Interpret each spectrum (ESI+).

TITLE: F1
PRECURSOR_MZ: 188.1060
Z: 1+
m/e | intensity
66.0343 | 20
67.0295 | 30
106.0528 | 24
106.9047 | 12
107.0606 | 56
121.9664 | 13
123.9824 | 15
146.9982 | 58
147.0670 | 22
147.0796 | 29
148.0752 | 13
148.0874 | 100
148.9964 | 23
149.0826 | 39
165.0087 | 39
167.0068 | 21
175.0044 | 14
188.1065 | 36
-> Small ions: 66.0343 C4H4N+. No confident formula. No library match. RT 6.7 min.

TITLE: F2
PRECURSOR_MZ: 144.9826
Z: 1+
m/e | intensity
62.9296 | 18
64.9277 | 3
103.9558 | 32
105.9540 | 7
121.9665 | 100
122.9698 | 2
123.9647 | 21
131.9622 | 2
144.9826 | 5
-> Reads as inorganic or metal-containing ion. RT 6.7 min.

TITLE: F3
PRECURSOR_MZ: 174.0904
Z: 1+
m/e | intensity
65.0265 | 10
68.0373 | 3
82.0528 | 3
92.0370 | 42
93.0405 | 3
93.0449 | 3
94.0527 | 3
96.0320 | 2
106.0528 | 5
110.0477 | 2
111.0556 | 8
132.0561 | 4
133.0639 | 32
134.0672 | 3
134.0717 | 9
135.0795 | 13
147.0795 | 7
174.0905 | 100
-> Mass differences fit HCN to 147.0795. No confident formula. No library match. RT 6.8 min.

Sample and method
Instrument: Q Exactive
Method: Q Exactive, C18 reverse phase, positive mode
Run type: blank
Project: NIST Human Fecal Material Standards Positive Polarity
